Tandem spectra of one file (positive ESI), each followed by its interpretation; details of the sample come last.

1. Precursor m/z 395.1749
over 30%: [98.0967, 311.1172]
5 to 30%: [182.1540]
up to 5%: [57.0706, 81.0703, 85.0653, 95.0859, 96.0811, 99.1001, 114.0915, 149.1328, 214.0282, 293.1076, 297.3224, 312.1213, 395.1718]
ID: Small ions: 98.0967 C6H12N+. Retention 3.8 min.

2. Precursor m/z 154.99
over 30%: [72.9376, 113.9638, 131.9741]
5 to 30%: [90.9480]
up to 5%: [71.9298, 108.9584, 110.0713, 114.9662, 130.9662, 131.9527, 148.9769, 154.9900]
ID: Reads as inorganic or metal-containing ion. Retention 3.8 min.

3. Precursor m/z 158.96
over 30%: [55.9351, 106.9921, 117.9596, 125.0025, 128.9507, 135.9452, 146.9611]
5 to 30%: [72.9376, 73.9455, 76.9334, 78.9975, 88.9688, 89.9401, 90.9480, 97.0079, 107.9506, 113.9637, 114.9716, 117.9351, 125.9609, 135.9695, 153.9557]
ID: Reads as inorganic or metal-containing ion. Retention 3.8 min.

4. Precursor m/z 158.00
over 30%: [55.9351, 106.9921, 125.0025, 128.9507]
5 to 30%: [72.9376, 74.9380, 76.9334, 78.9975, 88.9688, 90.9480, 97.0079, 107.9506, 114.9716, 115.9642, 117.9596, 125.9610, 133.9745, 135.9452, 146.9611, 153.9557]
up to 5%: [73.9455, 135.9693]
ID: Reads as inorganic or metal-containing ion. Retention 3.8 min.

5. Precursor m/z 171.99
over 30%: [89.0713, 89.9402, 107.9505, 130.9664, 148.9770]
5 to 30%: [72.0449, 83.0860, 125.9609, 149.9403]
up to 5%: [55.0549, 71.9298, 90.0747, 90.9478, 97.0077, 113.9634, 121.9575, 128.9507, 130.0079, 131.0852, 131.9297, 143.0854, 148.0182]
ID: Reads as inorganic or metal-containing ion. Retention 3.8 min.

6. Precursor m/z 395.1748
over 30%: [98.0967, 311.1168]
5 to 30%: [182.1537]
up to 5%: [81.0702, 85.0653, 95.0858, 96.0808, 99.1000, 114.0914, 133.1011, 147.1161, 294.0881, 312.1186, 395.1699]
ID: Small ions: 98.0967 C6H12N+. Retention 3.8 min.

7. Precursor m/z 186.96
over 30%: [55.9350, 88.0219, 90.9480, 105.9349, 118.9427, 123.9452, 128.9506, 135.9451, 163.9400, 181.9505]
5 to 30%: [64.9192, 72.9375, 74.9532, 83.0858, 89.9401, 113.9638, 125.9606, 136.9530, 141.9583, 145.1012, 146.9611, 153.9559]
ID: Reads as inorganic or metal-containing ion. Retention 3.8 min.

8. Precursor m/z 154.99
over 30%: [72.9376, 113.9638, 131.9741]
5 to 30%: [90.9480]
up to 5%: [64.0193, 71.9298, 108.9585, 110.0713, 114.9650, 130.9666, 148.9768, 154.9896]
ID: Reads as inorganic or metal-containing ion. Retention 3.8 min.

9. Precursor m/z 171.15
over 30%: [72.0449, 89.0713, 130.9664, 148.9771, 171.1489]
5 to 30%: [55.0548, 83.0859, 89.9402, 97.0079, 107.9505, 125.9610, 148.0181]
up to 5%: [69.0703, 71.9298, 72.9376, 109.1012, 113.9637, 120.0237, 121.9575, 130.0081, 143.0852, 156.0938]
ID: Small ions: 89.0713 C3H9N2O+, 83.0859 C6H11+, 72.0449 C3H6NO+, 55.0548 C4H7+. Retention 3.8 min.

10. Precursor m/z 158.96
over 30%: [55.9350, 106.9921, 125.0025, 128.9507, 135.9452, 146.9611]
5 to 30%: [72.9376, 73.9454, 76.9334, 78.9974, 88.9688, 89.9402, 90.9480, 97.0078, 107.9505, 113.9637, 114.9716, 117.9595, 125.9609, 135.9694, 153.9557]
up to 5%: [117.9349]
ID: Reads as inorganic or metal-containing ion. Retention 3.8 min.

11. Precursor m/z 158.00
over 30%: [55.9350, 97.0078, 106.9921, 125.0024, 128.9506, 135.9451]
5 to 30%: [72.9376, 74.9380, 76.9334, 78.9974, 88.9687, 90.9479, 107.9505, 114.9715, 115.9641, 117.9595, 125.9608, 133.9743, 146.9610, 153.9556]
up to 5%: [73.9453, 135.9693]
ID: Reads as inorganic or metal-containing ion. Retention 3.8 min.

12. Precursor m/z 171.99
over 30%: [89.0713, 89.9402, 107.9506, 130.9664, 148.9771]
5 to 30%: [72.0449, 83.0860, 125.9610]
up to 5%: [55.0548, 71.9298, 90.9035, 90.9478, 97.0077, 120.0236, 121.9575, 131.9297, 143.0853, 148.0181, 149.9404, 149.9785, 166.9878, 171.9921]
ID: Reads as inorganic or metal-containing ion. Retention 3.9 min.

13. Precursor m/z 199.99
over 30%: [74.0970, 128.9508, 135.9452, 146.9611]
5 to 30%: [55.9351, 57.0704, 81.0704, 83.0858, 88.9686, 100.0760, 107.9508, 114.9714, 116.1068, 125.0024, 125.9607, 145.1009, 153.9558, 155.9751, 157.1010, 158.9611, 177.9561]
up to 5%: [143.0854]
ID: Likely iron adduct ion: FeC4H13O3Cl+. Retention 3.9 min.

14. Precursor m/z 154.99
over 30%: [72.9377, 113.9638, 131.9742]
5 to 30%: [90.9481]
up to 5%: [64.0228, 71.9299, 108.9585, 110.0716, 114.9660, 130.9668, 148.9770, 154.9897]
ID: Reads as inorganic or metal-containing ion. Retention 3.9 min.

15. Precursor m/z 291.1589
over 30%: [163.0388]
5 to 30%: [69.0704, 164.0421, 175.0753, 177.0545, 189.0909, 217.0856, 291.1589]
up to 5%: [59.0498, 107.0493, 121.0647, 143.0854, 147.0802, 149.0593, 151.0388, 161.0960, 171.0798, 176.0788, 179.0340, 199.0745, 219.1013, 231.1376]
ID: Small ions: 69.0704 C5H9+. Retention 3.9 min.

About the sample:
Organism: Euphorbiaceae
MS platform: Q-Exactive Plus
Preparation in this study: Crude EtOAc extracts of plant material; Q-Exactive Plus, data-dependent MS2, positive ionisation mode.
Extract: ethyl acetate
Method: Q-Exactive Plus, ddMS2, positive mode
Setting: New Caledonia
Material: plant crude extract
Title: New Caledonian Euphorbiaceae part1
Accession: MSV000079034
